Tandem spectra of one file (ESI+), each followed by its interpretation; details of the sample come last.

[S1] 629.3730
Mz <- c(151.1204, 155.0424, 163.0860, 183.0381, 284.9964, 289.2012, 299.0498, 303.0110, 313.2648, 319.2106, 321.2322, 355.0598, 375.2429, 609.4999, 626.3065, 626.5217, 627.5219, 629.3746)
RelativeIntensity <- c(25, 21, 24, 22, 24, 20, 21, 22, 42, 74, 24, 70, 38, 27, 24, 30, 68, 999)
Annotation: Ion formula probably C38H55NaO4P+. This ion alone may not settle the call. It comes off at 7.8 min.

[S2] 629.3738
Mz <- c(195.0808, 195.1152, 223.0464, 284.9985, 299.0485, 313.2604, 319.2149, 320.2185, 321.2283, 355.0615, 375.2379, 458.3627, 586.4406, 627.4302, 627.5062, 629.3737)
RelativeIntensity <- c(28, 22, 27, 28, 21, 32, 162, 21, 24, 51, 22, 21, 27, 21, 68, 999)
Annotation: Ion formula probably C38H55NaO4P+. This ion alone may not settle the call. It comes off at 7.8 min.

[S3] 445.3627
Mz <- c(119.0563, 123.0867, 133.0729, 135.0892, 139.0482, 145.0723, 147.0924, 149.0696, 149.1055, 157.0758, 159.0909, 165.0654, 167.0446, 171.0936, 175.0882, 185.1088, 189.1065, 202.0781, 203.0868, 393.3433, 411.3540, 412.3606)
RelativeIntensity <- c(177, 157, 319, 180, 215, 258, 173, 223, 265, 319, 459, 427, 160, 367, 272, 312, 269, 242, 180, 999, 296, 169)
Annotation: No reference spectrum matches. Formula: undetermined. By mass alone: 165.0654 C8H9N2O2+, 157.0758 C10H9N2+. It comes off at 7.0 min.

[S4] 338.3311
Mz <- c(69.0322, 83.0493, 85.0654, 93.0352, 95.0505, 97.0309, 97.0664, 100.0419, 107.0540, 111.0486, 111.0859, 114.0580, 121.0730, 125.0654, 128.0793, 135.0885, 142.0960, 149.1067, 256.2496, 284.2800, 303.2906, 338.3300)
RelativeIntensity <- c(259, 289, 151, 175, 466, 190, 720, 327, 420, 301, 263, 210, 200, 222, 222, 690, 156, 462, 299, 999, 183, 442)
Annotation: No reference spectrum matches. Formula: undetermined. By mass alone: 83.0493 C5H7O+. It comes off at 6.9 min.

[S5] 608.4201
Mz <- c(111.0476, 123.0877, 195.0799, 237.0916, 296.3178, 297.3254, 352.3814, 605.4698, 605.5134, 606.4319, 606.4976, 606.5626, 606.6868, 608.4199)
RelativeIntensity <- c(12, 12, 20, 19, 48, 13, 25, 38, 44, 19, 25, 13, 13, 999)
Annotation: Ion formula probably C36H60NNaO3P+. This ion alone may not settle the call. It comes off at 7.9 min.

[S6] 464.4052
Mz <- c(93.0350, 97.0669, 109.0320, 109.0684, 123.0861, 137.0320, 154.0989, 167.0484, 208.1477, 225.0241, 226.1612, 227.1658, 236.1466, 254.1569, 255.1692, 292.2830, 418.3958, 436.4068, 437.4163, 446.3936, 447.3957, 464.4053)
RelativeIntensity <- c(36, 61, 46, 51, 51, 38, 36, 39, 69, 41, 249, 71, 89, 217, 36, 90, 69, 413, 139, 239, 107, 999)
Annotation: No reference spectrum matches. Formula: undetermined. Neutral losses: H2O to 446.3936. It comes off at 7.2 min.

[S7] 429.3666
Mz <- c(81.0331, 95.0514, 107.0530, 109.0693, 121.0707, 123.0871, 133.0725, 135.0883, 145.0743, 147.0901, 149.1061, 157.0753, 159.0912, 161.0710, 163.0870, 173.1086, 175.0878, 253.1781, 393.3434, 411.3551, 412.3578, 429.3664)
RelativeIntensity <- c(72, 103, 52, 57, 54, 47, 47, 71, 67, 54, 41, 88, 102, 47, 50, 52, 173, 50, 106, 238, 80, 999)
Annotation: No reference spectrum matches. Formula: undetermined. Neutral losses: H2O to 411.3551. By mass alone: 159.0912 C10H11N2+, 81.0331 C5H5O+. Often a marker: 159.0912 (tryptophan immonium); isomers are possible. It comes off at 7.0 min.

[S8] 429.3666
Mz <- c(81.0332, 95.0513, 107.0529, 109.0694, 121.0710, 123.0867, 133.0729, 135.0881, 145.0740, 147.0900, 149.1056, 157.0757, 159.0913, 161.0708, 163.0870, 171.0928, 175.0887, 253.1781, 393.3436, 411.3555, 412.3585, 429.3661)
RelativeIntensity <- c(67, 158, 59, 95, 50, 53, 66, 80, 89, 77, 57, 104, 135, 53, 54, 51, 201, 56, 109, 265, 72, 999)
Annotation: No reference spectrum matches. Formula: undetermined. Neutral losses: H2O to 411.3555, 2 H2O to 393.3436. By mass alone: 159.0913 C10H11N2+, 157.0757 C10H9N2+, 81.0332 C5H5O+. Often a marker: 159.0913 (tryptophan immonium); isomers are possible. It comes off at 7.0 min.

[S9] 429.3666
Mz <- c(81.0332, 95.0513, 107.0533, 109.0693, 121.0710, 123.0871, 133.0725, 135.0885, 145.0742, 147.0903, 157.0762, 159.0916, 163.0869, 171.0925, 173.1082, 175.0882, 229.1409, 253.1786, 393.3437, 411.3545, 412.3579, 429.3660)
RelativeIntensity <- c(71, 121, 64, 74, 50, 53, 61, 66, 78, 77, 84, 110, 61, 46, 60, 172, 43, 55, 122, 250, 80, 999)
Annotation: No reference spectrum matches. Formula: undetermined. Neutral losses: H2O to 411.3545, 2 H2O to 393.3437. By mass alone: 159.0916 C10H11N2+, 157.0762 C10H9N2+, 81.0332 C5H5O+. Often a marker: 159.0916 (tryptophan immonium); isomers are possible. It comes off at 6.9 min.

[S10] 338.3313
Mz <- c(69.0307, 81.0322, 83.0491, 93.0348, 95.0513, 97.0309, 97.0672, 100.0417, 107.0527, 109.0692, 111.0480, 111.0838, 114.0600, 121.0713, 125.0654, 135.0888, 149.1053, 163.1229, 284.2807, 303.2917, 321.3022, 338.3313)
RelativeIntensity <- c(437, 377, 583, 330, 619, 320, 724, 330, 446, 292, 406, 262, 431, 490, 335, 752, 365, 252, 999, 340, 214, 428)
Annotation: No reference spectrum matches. Formula: undetermined. By mass alone: 83.0491 C5H7O+. It comes off at 6.9 min.

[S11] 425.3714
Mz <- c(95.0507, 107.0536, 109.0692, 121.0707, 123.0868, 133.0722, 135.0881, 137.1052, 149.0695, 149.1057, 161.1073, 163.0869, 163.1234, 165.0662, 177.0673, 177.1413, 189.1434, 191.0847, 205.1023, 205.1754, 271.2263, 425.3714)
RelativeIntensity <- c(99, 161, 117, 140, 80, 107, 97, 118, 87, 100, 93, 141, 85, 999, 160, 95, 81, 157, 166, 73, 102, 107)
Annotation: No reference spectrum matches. Formula: undetermined. By mass alone: 163.1234 C10H15N2+, 161.1073 C10H13N2+. It comes off at 7.4 min.

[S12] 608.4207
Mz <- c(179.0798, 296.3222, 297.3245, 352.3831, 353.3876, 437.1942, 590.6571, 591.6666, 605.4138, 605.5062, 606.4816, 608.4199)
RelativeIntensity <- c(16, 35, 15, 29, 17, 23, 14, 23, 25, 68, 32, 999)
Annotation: Ion formula probably C36H60NNaO3P+. This ion alone may not settle the call. It comes off at 7.9 min.

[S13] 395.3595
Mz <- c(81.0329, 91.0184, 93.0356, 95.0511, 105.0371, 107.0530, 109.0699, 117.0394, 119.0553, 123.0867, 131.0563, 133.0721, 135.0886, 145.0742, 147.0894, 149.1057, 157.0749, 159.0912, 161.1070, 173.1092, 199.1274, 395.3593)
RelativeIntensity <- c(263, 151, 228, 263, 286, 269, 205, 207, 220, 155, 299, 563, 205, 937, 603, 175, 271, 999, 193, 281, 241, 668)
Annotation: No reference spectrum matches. Formula: undetermined. By mass alone: 161.1070 C10H13N2+. It comes off at 6.9 min.

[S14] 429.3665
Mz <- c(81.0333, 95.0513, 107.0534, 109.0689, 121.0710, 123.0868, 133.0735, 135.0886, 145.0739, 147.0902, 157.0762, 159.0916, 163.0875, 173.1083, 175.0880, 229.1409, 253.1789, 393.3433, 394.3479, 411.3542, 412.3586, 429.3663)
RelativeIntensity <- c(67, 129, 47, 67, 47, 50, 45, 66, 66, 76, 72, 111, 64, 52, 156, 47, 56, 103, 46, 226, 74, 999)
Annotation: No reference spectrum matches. Formula: undetermined. Neutral losses: H2O to 411.3542. By mass alone: 159.0916 C10H11N2+, 157.0762 C10H9N2+, 81.0333 C5H5O+. Often a marker: 159.0916 (tryptophan immonium); isomers are possible. It comes off at 6.9 min.

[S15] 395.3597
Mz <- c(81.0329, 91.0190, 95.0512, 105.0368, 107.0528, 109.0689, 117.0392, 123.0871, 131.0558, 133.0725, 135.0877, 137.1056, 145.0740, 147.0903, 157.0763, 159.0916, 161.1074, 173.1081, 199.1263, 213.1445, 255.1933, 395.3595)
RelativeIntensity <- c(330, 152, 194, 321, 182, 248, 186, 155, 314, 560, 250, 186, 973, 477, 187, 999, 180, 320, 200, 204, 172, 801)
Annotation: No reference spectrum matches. Formula: undetermined. By mass alone: 161.1074 C10H13N2+, 159.0916 C10H11N2+, 157.0763 C10H9N2+. Often a marker: 159.0916 (tryptophan immonium); isomers are possible. It comes off at 6.9 min.

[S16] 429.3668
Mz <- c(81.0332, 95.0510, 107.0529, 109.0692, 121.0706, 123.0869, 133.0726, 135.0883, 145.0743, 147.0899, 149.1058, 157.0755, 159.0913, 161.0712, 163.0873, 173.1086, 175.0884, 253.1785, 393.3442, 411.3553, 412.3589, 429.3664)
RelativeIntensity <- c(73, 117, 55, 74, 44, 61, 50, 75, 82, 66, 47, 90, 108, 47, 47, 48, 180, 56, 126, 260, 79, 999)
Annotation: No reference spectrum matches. Formula: undetermined. Neutral losses: H2O to 411.3553, 2 H2O to 393.3442. By mass alone: 159.0913 C10H11N2+, 81.0332 C5H5O+. Often a marker: 159.0913 (tryptophan immonium); isomers are possible. It comes off at 7.0 min.

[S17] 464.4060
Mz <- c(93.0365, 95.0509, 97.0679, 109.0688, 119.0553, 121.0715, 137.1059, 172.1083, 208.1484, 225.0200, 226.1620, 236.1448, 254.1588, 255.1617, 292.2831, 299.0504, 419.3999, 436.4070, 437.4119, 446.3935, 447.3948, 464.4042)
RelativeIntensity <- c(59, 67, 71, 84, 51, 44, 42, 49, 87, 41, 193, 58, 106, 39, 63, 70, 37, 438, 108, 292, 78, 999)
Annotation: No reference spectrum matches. Formula: undetermined. Neutral losses: H2O to 446.3935. By mass alone: 172.1083 C7H14N3O2+. It comes off at 7.2 min.

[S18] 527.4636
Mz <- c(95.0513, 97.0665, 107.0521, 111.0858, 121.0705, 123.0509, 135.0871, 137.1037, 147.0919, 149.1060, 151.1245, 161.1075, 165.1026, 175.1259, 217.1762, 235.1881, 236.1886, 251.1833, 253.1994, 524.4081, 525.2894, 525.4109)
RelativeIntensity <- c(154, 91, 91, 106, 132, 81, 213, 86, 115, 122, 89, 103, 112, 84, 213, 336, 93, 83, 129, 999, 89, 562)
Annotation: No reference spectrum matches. Formula: undetermined. By mass alone: 165.1026 C9H13N2O+, 161.1075 C10H13N2+, 147.0919 C9H11N2+. It comes off at 7.1 min.

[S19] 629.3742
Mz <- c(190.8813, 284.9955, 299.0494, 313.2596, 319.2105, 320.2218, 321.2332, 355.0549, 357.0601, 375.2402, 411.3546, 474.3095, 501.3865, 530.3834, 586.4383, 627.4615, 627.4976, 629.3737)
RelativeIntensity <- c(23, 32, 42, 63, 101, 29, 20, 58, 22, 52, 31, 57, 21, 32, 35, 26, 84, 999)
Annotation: Ion formula probably C38H55NaO4P+. This ion alone may not settle the call. It comes off at 7.8 min.

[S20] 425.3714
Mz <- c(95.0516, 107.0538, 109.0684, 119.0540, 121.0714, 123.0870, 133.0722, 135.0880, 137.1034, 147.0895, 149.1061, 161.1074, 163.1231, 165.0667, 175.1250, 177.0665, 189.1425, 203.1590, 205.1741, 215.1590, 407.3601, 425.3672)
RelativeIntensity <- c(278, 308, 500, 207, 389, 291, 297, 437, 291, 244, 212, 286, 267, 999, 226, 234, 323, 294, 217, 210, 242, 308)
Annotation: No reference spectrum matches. Formula: undetermined. Neutral losses: H2O to 407.3601. By mass alone: 163.1231 C10H15N2+, 161.1074 C10H13N2+. It comes off at 7.3 min.

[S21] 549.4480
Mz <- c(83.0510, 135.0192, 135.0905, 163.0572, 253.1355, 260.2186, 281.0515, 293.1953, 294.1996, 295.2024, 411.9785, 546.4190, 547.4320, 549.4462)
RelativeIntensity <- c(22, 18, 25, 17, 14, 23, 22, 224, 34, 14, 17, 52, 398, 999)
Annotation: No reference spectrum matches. Ranked ion formulas (unconfirmed): C29H61N2O7+ (49% of fragment height). It comes off at 7.1 min.

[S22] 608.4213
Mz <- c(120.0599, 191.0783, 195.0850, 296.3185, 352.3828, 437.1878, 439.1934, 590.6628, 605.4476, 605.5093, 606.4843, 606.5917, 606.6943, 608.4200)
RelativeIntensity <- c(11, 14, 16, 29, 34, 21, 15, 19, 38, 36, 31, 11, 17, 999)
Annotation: Ion formula probably C36H60NNaO3P+. This ion alone may not settle the call. It comes off at 8.0 min.

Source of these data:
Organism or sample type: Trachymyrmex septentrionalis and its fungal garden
Instrument: impact HD
Sample metadata: material: fungus garden; latitude and longitude as deposited: 35.86 N, 78.76 W; extract: dichloromethane:methanol 2:1
Project: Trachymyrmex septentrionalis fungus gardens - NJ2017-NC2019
Keywords: Trachymyrmex septentrionalis, Fungus garden, Fungus-growing ants
